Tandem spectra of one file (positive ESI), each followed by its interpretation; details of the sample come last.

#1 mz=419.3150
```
- 149.024, Intensität 100 = C8H5O3+
- 127.147, Intensität 18 = C9H19+
- 153.053, Intensität 17 = C8H9O3+
- 150.026, Intensität 16
- 111.081, Intensität 15 = C7H11O+
- 71.087, Intensität 14
- 241.049, Intensität 14
- 85.100, Intensität 13 = C6H13+
- 45.033, Intensität 12 = C2H5O+
- 385.220, Intensität 11
- 375.786, Intensität 11
- 213.187, Intensität 10
- 135.080, Intensität 10 = C9H11O+
- 81.068, Intensität 9
- 401.007, Intensität 9
- 309.106, Intensität 8
- 364.264, Intensität 8
- 378.969, Intensität 8
- 177.131, Intensität 6
- 365.295, Intensität 6
```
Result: C26H43O4+; most likely C26H42O4 as [M+H]+. No structure assigned. Likely class: Benzene and substituted derivatives. Elutes at 1517 s.
Candidates for C26H42O4 [M+H]+, with the chance of each: Diisononyl phthalate, CC(C)CCCCCCOC(=O)c1ccccc1C(=O)OCCCCCCC(C)C (7%) | bis(4,6-dimethylheptyl) benzene-1,2-dicarboxylate, CC(C)CC(C)CCCOC(=O)c1ccccc1C(=O)OCCCC(C)CC(C)C (3%) | Octyl decyl phthalate, CCCCCCCCCCOC(=O)c1ccccc1C(=O)OCCCCCCCC (3%) | other (87%)

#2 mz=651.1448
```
- 429.089, Intensität 100
- 73.047, Intensität 81
- 430.087, Intensität 49
- 341.020, Intensität 45
- 355.067, Intensität 45 = C15H15O10+
- 147.065, Intensität 36 = C6H11O4+
- 431.086, Intensität 27 = C26H16NaO5+
- 266.999, Intensität 25 = C7H7O11+
- 359.025, Intensität 24 = C13H11O12+
- 342.023, Intensität 22
- 221.086, Intensität 18
- 207.032, Intensität 17
- 299.059, Intensität 16
- 357.066, Intensität 14
- 344.004, Intensität 13
- 78.951, Intensität 12
- 207.077, Intensität 12 = C13H12NaO+
- 301.059, Intensität 11
- 208.040, Intensität 11
- 324.986, Intensität 11
- 91.057, Intensität 10
- 100.072, Intensität 10
- 87.044, Intensität 9 = C4H7O2+
- 223.080, Intensität 9 = C8H15O7+
- 149.044, Intensität 9 = C5H9O5+
- 281.046, Intensität 9
- 313.116, Intensität 9
- 360.030, Intensität 9
```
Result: Tentative composition C34H28NaO12+. Elutes at 1578 s.

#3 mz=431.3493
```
- 167.069, Intensität 100 = C9H11O3+
- 57.071, Intensität 32 = C4H9+
- 151.076, Intensität 28 = C9H11O2+
- 165.055, Intensität 26 = C9H9O3+
- 207.103, Intensität 23
- 431.351, Intensität 22 = C28H47O3+ precursor
- 235.131, Intensität 17 = C14H19O3+
- 95.086, Intensität 16 = C7H11+
- 71.090, Intensität 14
- 189.086, Intensität 14
- 343.017, Intensität 13
- 163.146, Intensität 13
- 249.147, Intensität 13 = C15H21O3+
- 123.083, Intensität 13
- 171.089, Intensität 13
- 165.021, Intensität 12
- 305.207, Intensität 12
- 81.068, Intensität 12
- 83.049, Intensität 11 = C5H7O+
- 147.082, Intensität 11
- 217.122, Intensität 11 = C14H17O2+
- 85.064, Intensität 10 = C5H9O+
- 97.099, Intensität 10
- 140.966, Intensität 10
- 165.089, Intensität 10
- 69.070, Intensität 9 = C5H9+
- 75.043, Intensität 9 = C3H7O2+
- 191.075, Intensität 9
```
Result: Tentative composition C28H47O3+. Elutes at 1526 s.

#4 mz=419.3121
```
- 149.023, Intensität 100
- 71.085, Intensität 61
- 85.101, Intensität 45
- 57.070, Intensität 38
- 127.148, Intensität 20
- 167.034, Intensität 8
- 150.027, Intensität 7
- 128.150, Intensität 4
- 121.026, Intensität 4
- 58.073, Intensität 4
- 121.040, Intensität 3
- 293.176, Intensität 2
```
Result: Tentative formulas, best first: C26H43O4+, score 0.57. Assuming C26H43O4+: peaks explained: 167.034 C8H7O4+, 149.023 C8H5O3+, 127.148 C9H19+, 85.101 C6H13+, 71.085 C5H11+, 57.070 C4H9+. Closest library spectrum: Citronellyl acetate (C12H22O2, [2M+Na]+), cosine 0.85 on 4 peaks; too weak to name it. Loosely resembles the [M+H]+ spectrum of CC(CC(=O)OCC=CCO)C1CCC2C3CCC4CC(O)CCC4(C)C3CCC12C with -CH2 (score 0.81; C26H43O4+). Elutes at 1596 s.

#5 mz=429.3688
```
- 165.091, Intensität 100 = C10H13O2+
- 429.372, Intensität 35 = C29H49O2+ precursor
- 105.069, Intensität 22 = C8H9+
- 149.096, Intensität 21 = C10H13O+
- 85.101, Intensität 19 = C6H13+
- 95.086, Intensität 19 = C7H11+
- 131.088, Intensität 19
- 207.033, Intensität 17
- 91.057, Intensität 15
- 73.048, Intensität 15
- 167.076, Intensität 15
- 57.070, Intensität 15 = C4H9+
- 147.045, Intensität 15 = C9H7O2+
- 151.073, Intensität 14
- 163.074, Intensität 13 = C10H11O2+
- 341.020, Intensität 13
- 167.104, Intensität 12
- 243.177, Intensität 12
- 144.997, Intensität 12
- 121.064, Intensität 12 = C8H9O+
- 151.039, Intensität 12
- 177.138, Intensität 12
- 135.117, Intensität 12 = C10H15+
- 149.047, Intensität 12
- 162.069, Intensität 11
- 191.140, Intensität 11
- 165.129, Intensität 11
- 81.069, Intensität 11 = C6H9+
```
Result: Ion formula C29H49O2+; adduct and structure open. This scan alone may not settle the call. Elutes at 1588 s.
Candidates, with the chance of each: C=C(C)CCCC(C)CCCC(C)CCCC1(C)CCc2c(C)c(O)c(C)c(C)c2O1 as [M+H]+ (15%) | Cc1c(O)c(C)c2c(c1CO)OC(C)(CCCC(C)CCCC(C)CCCC(C)C)CC2 as [M+H-H2O]+ (7%) | Tocopherylquinone, CC1=C(C)C(=O)C(CCC(C)(O)CCCC(C)CCCC(C)CCCC(C)C)=C(C)C1=O as [M+H-H2O]+ (4%) | other (74%)

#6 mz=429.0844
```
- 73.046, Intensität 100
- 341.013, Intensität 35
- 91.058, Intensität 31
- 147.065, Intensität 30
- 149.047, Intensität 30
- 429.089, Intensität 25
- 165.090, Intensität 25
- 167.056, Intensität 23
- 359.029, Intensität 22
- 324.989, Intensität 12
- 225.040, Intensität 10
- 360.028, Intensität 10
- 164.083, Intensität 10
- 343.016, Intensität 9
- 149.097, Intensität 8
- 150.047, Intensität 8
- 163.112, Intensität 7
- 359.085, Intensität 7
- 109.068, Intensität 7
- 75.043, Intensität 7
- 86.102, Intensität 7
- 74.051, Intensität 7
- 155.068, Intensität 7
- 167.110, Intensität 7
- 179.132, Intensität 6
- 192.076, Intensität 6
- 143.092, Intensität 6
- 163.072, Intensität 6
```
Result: Likely siloxane background ion. Elutes at 1573 s.

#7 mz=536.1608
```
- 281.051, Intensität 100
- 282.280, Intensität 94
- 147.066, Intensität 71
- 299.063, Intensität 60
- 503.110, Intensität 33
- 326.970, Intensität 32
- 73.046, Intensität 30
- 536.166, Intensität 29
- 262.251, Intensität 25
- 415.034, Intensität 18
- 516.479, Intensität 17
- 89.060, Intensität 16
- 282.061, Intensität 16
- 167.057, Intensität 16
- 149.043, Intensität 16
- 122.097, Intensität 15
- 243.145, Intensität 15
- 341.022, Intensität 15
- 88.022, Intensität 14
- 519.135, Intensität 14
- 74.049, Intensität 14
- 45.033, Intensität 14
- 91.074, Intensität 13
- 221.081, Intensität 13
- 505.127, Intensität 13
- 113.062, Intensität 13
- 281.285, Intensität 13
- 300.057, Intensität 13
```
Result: Losses from the precursor: NH3 to 519.135. Small ions: 122.097 C8H12N+, 91.074 C4H11O2+, 89.060 C4H9O2+, 45.033 C2H5O+. Commonly read as 89.060 (polyethylene glycol unit), though other structures fit. No confident formula. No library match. Elutes at 1571 s.

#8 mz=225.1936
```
- 95.061, Intensität 100 = C5H7N2+
- 207.184, Intensität 98 = C13H23N2+ (loss of H2O)
- 225.195, Intensität 40 = C13H25N2O+ precursor
- 156.984, Intensität 19
- 142.936, Intensität 18
- 95.025, Intensität 17
- 79.055, Intensität 17 = C6H7+
- 96.066, Intensität 16
- 208.034, Intensität 16
- 45.032, Intensität 13
- 114.945, Intensität 12
- 141.933, Intensität 12
- 141.042, Intensität 12
- 146.937, Intensität 11
- 155.971, Intensität 11
- 55.053, Intensität 11 = C4H7+
- 131.092, Intensität 11
- 143.959, Intensität 11
- 94.927, Intensität 10
- 132.959, Intensität 10
- 136.945, Intensität 10
- 141.956, Intensität 10
- 147.031, Intensität 10
- 208.194, Intensität 10
- 196.116, Intensität 10
- 97.077, Intensität 9 = C5H9N2+
- 109.076, Intensität 9 = C6H9N2+
- 169.002, Intensität 9
```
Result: C13H25N2O+; most likely C13H24N2O as [M+H]+. No structure assigned. This scan alone may not settle the call. Elutes at 1606 s.

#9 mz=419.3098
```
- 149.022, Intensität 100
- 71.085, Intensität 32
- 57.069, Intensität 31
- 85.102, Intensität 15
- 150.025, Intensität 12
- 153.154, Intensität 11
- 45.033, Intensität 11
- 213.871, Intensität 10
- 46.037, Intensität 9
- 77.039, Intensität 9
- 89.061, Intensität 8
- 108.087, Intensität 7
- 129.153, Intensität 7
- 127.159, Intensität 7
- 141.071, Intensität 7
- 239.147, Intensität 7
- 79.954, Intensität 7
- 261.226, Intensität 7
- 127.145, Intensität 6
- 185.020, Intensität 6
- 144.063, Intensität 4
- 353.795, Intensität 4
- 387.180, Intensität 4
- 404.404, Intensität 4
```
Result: Tentative composition C24H44NaO4+. This scan alone may not settle the call. Elutes at 1485 s.

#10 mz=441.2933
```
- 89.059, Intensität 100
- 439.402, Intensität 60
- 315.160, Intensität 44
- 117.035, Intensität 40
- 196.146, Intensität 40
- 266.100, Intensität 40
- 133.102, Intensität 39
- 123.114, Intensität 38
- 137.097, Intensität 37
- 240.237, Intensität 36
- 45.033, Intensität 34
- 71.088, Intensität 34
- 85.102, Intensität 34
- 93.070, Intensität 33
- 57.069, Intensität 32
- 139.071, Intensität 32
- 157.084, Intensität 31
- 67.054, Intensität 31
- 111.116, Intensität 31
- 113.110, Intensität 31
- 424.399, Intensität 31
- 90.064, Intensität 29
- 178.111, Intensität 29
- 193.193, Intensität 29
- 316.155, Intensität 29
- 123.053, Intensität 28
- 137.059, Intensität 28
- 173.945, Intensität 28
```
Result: Small ions: 137.097 C9H13O+, 111.116 C8H15+, 93.070 C7H9+, 89.059 C4H9O2+, 85.102 C6H13+, 67.054 C5H7+, 57.069 C4H9+, 45.033 C2H5O+. Commonly read as 89.059 (polyethylene glycol unit), though other structures fit. No confident formula. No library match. Elutes at 1603 s.

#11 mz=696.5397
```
- 262.253, Intensität 100 = C18H32N+
- 696.545, Intensität 50 = C40H74NO8+ precursor
- 263.256, Intensität 29
- 516.468, Intensität 23 = C38H60+•
- 250.249, Intensität 18
- 517.480, Intensität 16 = C31H65O5+
- 149.132, Intensität 16 = C11H17+
- 85.027, Intensität 15
- 81.072, Intensität 12
- 94.064, Intensität 12 = C6H8N+
- 89.059, Intensität 11
- 280.269, Intensität 10
- 83.087, Intensität 10
- 599.510, Intensität 10
- 105.071, Intensität 9
- 97.103, Intensität 8
- 196.210, Intensität 8
- 233.223, Intensität 8
- 505.470, Intensität 8
- 262.300, Intensität 8
- 517.520, Intensität 8
- 284.998, Intensität 8
- 82.064, Intensität 8
- 115.071, Intensität 7
- 256.228, Intensität 7 = C15H30NO2+
- 82.952, Intensität 7
- 91.054, Intensität 7 = C7H7+
- 282.271, Intensität 7
```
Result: Likely the lipid HexCer 34:3;O2 (C40H73NO8, [M+H]+). Elutes at 1548 s.

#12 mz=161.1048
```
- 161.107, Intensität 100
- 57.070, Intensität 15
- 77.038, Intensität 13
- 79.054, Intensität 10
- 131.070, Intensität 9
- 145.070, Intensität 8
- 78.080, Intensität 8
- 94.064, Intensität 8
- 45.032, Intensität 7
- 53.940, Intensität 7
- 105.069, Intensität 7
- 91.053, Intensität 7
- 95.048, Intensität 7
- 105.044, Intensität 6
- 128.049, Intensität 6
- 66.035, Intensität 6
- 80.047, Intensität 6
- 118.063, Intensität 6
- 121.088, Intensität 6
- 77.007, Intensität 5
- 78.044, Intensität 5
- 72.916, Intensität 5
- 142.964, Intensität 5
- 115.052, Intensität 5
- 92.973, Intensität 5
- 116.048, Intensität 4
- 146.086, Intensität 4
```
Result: Losses from the precursor: C2H7N to 116.048, C4H8 to 105.044. Small ions: 94.064 C6H8N+, 79.054 C6H7+, 66.035 C4H4N+, 57.070 C4H9+. No confident formula. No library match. Elutes at 1595 s.

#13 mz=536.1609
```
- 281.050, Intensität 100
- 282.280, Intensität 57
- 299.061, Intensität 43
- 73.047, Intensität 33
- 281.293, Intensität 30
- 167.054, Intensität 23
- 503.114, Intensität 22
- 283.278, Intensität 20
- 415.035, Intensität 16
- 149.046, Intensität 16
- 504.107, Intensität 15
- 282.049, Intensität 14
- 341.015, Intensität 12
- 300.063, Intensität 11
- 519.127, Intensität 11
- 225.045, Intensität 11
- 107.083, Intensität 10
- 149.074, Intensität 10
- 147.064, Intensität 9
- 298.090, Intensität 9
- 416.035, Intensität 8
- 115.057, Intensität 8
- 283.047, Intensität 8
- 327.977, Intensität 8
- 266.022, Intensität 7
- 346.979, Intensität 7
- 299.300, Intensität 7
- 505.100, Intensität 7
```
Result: No confident formula. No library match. Elutes at 1605 s.

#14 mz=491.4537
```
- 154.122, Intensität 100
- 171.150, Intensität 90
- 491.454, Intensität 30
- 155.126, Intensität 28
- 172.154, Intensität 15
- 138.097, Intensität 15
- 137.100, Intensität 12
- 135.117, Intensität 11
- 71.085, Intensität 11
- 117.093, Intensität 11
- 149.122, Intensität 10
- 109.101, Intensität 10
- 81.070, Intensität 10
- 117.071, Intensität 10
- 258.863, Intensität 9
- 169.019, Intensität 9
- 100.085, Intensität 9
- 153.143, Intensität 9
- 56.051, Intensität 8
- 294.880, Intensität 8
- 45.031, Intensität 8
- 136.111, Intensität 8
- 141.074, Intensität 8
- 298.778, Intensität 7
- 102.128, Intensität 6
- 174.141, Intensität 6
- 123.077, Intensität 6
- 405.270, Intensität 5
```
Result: Small ions: 171.150 C9H19N2O+, 135.117 C10H15+, 117.071 C9H9+, 109.101 C8H13+, 102.128 C6H16N+, 81.070 C6H9+, 71.085 C5H11+, 56.051 C3H6N+. Tentative formulas, best first: C31H59N2O2+, score 0.24. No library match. Elutes at 1612 s.

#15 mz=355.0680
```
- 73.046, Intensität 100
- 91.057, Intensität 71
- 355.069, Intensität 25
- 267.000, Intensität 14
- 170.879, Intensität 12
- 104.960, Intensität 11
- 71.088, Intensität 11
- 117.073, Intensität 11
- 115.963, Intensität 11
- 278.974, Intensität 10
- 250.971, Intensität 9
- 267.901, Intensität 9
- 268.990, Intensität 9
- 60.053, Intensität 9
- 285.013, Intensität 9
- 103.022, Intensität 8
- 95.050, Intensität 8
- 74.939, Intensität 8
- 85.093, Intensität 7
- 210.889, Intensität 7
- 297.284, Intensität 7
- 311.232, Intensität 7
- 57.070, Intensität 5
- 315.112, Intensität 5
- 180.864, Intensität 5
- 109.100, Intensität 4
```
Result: Likely siloxane background ion. This scan alone may not settle the call. Elutes at 1512 s.

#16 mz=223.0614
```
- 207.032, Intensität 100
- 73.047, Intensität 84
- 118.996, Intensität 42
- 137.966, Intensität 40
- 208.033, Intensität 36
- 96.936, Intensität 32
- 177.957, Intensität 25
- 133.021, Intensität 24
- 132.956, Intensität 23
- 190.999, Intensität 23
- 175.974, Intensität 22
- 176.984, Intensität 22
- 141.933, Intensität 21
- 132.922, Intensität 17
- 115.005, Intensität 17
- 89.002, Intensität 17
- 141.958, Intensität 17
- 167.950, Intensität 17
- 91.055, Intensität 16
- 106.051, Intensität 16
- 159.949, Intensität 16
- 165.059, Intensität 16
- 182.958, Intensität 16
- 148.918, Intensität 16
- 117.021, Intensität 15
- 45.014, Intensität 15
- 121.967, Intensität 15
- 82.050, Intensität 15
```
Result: Small ions: 91.055 C7H7+. Commonly read as 91.055 (benzyl or tropylium), though other structures fit. No confident formula. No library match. Elutes at 1512 s.

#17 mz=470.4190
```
- 270.241, Intensität 100 = C16H32NO2+
- 106.089, Intensität 16
- 227.201, Intensität 10 = C14H27O2+
- 88.077, Intensität 10 = C4H10NO+
- 57.070, Intensität 9 = C4H9+
- 78.984, Intensität 9
- 284.178, Intensität 7
- 89.060, Intensität 7
- 288.254, Intensität 6 = C16H34NO3+
- 299.203, Intensität 6
- 429.029, Intensität 6
- 130.086, Intensität 6 = C6H12NO2+
- 271.247, Intensität 6
- 283.176, Intensität 5
- 187.030, Intensität 5
- 155.071, Intensität 5
- 169.087, Intensität 4
- 84.079, Intensität 4
- 387.203, Intensität 4
- 452.433, Intensität 4
```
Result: [M+H]+ of C28H55NO4; a weak lead is 2-[dodecanoyl(2-hydroxyethyl)amino]ethyl dodecanoate, CCCCCCCCCCCC(=O)OCCN(CCO)C(=O)CCCCCCCCCCC or something close to it. Likely class: Fatty Acyls. Elutes at 1543 s.
Candidates for C28H55NO4 [M+H]+, with the chance of each: 2-[dodecanoyl(2-hydroxyethyl)amino]ethyl dodecanoate, CCCCCCCCCCCC(=O)OCCN(CCO)C(=O)CCCCCCCCCCC (64%) | other (36%)

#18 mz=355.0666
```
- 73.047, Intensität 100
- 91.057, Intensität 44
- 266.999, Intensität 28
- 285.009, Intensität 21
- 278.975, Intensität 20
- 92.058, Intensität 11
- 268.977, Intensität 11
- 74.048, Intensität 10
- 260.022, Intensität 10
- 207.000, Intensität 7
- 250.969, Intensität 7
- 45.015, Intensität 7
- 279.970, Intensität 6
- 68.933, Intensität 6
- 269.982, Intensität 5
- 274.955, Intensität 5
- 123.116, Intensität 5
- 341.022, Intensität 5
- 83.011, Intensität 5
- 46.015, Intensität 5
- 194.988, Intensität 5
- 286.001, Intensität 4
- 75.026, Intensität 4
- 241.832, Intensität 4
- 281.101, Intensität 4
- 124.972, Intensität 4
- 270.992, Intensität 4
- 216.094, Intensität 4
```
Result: Likely siloxane background ion. Elutes at 1610 s.

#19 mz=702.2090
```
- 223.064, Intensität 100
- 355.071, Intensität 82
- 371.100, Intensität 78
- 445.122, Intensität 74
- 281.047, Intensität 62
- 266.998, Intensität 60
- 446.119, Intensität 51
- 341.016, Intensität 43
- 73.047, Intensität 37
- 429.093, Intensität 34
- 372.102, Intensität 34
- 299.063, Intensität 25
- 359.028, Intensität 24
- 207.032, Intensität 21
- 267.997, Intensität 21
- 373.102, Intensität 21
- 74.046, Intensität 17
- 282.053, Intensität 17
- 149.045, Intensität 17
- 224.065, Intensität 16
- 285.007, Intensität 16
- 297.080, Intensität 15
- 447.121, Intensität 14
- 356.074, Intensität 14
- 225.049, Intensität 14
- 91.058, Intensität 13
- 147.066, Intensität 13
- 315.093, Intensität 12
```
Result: Likely siloxane background ion. Elutes at 1571 s.

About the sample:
Organism: Nepenthes x ventrata
Acquired on: Bruker Daltonics maXis series
Material: pitcher tissue
Time: 72 h
Treatment: untreated (no prey)
Method: diluted 1:10 injection, positive mode
Extract: polar (methanol buffer)
Title: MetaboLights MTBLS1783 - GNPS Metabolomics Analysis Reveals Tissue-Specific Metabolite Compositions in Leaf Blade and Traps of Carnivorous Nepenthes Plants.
